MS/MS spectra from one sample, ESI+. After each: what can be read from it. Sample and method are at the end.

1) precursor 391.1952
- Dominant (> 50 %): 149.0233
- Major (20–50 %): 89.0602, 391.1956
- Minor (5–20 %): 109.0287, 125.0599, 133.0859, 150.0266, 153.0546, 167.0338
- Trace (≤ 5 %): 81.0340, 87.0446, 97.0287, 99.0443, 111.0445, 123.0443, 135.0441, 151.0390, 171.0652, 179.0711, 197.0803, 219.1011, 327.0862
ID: Small ions: 125.0599 C7H9O2+, 109.0287 C6H5O2+, 89.0602 C4H9O2+. Elutes at 2.2 min.

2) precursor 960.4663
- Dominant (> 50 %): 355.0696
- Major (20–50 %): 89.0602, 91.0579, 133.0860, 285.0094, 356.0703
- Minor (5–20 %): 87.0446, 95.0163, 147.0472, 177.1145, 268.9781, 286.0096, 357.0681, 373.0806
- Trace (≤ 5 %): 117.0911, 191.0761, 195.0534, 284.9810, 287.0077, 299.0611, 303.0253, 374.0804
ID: Small ions: 133.0860 C6H13O3+, 89.0602 C4H9O2+, 87.0446 C4H7O2+. Elutes at 5.8 min.

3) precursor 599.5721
- Dominant (> 50 %): 300.2893 [C18H38NO2+]
- Major (20–50 %): 125.0943, 227.1273 [C12H19O4+], 301.2928
- Minor (5–20 %): 81.0687, 83.0843, 93.0685, 95.0841, 97.0997, 104.0691, 107.0839, 109.0995, 123.0787, 123.1151, 133.0992, 153.0907 [C9H13O2+], 189.1120 [C9H17O4+], 397.2209, 413.2582, 415.2324, 583.3494
- Trace (≤ 5 %): 119.0839
ID: Tentative composition C36H75N2O4+. (p = 0.84). Elutes at 5.1 min.

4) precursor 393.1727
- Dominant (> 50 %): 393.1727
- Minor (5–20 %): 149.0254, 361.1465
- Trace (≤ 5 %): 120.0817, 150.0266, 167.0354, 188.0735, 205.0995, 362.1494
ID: Losses from the precursor: CH4O to 361.1465. Small ions: 120.0817 C8H10N+. Elutes at 1.1 min.

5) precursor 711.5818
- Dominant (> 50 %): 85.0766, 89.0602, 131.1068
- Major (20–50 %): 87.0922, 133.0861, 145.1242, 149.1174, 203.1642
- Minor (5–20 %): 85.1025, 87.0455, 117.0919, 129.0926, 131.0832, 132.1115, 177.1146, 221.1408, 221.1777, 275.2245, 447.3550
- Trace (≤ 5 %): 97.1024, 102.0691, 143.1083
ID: Small ions: 149.1174 C7H17O3+, 133.0861 C6H13O3+, 131.1068 C7H15O2+, 117.0919 C6H13O2+, 89.0602 C4H9O2+, 87.0922 C4H11N2+, 85.0766 C4H9N2+. Elutes at 5.9 min.

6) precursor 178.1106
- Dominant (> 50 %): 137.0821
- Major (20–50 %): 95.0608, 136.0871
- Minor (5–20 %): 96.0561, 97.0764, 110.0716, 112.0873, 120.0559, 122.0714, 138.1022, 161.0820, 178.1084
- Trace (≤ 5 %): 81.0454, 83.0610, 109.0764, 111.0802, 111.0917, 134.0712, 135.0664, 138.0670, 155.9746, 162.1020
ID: Small ions: 136.0871 C7H10N3+, 122.0714 C6H8N3+, 97.0764 C5H9N2+, 95.0608 C5H7N2+. Elutes at 6.1 min.

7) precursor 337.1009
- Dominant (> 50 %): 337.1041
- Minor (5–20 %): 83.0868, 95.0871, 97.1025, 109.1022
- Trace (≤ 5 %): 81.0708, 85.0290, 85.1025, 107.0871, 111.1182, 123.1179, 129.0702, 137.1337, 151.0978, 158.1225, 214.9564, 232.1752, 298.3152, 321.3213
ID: Small ions: 129.0702 C10H9+, 85.0290 C4H5O2+, 81.0708 C6H9+. Elutes at 6.2 min.

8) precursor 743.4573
- Dominant (> 50 %): 125.0962 [C8H13O+], 189.1121 [C9H17O4+], 227.1275 [C12H19O4+]
- Major (20–50 %): 81.0705 [C6H9+], 83.0861 [C6H11+], 95.0860 [C7H11+], 97.1016 [C7H13+], 107.0859 [C8H11+], 109.1015 [C8H13+], 397.2219 [C21H33O7+], 415.2325 [C21H35O8+]
- Minor (5–20 %): 79.0548 [C6H7+], 93.0704 [C7H9+], 121.1016 [C9H13+], 123.0806 [C8H11O+], 153.0913 [C9H13O2+], 171.1037, 228.1312, 245.1384 [C12H21O5+], 275.2000 [C18H27O2+], 293.2109 [C18H29O3+], 399.2381 [C21H35O7+]
ID: Ion C39H67O13+, likely [M+H]+ of C39H66O13; structure open. Another ion of the same compound would help confirm this. (p = 0.74). Elutes at 5.2 min.

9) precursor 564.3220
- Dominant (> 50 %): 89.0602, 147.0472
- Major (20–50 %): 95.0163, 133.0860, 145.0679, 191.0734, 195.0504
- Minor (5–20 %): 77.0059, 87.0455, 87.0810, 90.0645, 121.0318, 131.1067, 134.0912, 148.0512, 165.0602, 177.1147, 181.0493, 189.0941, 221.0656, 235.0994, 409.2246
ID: Small ions: 133.0860 C6H13O3+, 89.0602 C4H9O2+, 87.0810 C5H11O+. Formula candidates: C27H50NO9S+ (89% of fragment height). Elutes at 3.1 min.

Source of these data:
Listed for the study as a whole: Homo sapiens, environmental samples
MS platform: Orbitrap (Q-Exactive)
Preparation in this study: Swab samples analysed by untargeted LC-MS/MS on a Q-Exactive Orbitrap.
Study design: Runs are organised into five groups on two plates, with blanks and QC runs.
Run details: material: swab
Accession: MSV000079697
